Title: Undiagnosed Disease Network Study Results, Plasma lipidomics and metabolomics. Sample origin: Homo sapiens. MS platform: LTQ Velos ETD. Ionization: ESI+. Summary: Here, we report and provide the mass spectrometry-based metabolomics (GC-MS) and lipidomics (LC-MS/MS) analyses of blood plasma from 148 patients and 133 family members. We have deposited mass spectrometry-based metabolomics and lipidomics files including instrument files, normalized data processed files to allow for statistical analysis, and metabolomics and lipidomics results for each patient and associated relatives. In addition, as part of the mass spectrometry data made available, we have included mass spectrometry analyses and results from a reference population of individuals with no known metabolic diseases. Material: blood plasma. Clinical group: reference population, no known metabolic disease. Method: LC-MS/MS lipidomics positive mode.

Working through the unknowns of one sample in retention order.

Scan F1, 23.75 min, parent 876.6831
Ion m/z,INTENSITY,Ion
184.0501,100.0,
526.3664,21.1,C29H53NO5P+
816.6466,6.3,
590.4808,5.9,
817.7059,3.2,
845.1498,2.2,
825.6861,2.0,
858.9338,2.0,
823.7446,1.7,
577.5361,1.5,
795.7375,1.5,
859.8062,1.4,
796.7549,1.4,
601.4957,1.3,
603.6083,1.0,
826.8043,1.0,
Assignment: Probably PC O-44:6, C52H94NO7P, as [M+H]+. This scan alone may not settle the call.

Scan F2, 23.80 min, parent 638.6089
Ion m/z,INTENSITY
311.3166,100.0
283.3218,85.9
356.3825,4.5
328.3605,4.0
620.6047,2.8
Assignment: Ion formula probably C40H80NO4+. This scan alone may not settle the call.

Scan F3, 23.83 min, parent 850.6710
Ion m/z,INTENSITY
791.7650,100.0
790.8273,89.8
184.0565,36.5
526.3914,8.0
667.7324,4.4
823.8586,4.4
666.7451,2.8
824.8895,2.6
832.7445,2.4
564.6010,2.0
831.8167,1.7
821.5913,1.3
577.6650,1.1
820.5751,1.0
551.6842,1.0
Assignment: Ion formula probably C50H93NO7P+. This scan alone may not settle the call. Much of the strong signal is not assigned to this ion.

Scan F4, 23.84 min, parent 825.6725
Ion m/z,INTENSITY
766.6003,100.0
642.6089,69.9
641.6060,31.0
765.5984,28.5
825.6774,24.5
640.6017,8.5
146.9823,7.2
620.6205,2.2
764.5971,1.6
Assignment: Ion formula probably C46H93N2NaO6P+. The selected precursor is its M+2 isotope peak.

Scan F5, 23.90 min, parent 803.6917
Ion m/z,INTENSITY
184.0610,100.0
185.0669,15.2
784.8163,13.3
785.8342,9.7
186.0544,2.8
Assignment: Ion formula probably C46H94N2O6P+. The selected precursor is its M+2 isotope peak.

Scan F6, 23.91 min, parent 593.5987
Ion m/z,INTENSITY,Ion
310.3111,100.0,C20H40NO+
327.3375,45.8,C20H43N2O+
309.3272,26.6,C20H41N2+
593.5997,2.4,C38H77N2O2+ (precursor)
Assignment: [M+H]+ of C38H76N2O2; probably CCCCCCCCCCCCCCCCCC(=O)NCCNC(=O)CCCCCCCCCCCCCCCCC or a near isomer. Class: Fatty Acyls.
Chance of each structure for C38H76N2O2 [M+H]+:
  CCCCCCCCCCCCCCCCCC(=O)NCCNC(=O)CCCCCCCCCCCCCCCCC 0.75
  something else 0.25

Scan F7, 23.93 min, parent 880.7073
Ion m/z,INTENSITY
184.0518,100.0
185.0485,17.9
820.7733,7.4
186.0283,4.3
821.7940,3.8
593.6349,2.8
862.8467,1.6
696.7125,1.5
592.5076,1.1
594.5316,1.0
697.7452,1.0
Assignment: Tentatively the lipid PC O-44:5 (C52H96NO7P, [M+H]+). The selected precursor is its M+2 isotope peak.

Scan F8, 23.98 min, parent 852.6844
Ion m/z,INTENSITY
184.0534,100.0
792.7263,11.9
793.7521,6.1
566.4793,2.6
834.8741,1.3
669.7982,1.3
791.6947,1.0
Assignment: Probably PC O-42:4, C50H94NO7P, as [M+H]+. This scan alone may not settle the call.

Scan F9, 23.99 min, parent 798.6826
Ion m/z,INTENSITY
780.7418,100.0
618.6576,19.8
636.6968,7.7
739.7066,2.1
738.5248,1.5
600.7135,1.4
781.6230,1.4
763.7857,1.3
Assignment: Composition C47H92NO8+; not identified further. This scan alone may not settle the call. Much of the strong signal is not assigned to this ion.

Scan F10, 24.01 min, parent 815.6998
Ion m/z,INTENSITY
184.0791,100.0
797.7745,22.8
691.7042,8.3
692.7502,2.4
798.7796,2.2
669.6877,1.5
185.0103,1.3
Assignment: Composition C47H96N2O6P+; not identified further. This scan alone may not settle the call. Much of the strong signal is not assigned to this ion.

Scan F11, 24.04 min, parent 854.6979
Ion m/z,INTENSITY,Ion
184.0366,100.0,C4H11NO5P+
795.6671,16.9,
794.6682,12.8,
184.9975,5.0,
592.5220,2.0,
836.8234,1.8,
837.7088,1.6,
825.4305,1.5,
824.5692,1.5,
671.7335,1.4,
670.7486,1.0,
Assignment: Ion formula probably C50H97NO7P+. This scan alone may not settle the call.

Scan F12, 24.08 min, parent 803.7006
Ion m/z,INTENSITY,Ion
184.0848,100.0,C8H12N2O3+•
785.8320,10.0,
784.8097,2.1,
185.0625,1.8,
413.3209,1.4,
743.4199,1.1,
Assignment: C46H96N2O6P+; most likely C46H95N2O6P as [M+H]+. No structure assigned. This scan alone may not settle the call.

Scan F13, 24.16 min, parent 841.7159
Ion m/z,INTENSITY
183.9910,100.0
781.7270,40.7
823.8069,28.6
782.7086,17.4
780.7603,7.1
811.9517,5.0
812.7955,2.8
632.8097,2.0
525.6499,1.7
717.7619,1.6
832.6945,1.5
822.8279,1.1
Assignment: Ion formula probably C49H98N2O6P+. This scan alone may not settle the call.

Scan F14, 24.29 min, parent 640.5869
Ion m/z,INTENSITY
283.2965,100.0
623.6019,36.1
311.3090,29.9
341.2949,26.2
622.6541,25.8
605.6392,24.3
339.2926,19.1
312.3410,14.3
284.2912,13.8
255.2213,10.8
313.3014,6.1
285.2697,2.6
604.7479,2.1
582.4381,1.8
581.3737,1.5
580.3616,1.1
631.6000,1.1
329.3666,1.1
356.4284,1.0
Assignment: Ion formula probably C39H78NO5+.

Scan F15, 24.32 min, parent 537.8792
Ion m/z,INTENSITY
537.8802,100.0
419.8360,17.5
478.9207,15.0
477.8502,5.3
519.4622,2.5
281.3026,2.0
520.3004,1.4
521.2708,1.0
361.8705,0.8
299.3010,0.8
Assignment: Likely inorganic or metal-containing ion.

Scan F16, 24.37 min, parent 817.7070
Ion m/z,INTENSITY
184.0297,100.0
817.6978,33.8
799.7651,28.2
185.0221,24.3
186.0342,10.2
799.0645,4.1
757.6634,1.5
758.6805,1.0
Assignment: Ion formula probably C47H96N2O6P+. The selected precursor is its M+2 isotope peak.

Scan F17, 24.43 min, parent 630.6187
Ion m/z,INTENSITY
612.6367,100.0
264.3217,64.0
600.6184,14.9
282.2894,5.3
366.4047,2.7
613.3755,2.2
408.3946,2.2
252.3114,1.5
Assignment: Likely inorganic or metal-containing ion.

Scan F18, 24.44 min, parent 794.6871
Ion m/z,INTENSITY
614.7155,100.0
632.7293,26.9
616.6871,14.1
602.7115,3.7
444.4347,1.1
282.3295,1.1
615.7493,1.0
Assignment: Composition C48H92NO7+; not identified further. This scan alone may not settle the call. Much of the strong signal is not assigned to this ion.

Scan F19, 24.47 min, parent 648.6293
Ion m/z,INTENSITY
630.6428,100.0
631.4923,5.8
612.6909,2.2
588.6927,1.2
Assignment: Composition C42H82NO3+; not identified further. This scan alone may not settle the call. Much of the strong signal is not assigned to this ion.

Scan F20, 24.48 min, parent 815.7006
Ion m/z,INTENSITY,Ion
184.0990,100.0,C12H12N2+•
797.8356,24.1,
Assignment: Probably SM 42:1;O2, C47H95N2O6P, as [M+H]+.

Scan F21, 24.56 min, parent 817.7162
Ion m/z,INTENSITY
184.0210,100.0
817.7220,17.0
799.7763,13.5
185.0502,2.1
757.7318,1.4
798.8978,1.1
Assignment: Ion formula probably C47H98N2O6P+. This scan alone may not settle the call. Much of the strong signal is not assigned to this ion.

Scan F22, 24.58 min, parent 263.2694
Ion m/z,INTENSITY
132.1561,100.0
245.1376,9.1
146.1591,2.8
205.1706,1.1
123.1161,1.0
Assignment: Ion formula probably C14H35N2O2+. This scan alone may not settle the call.
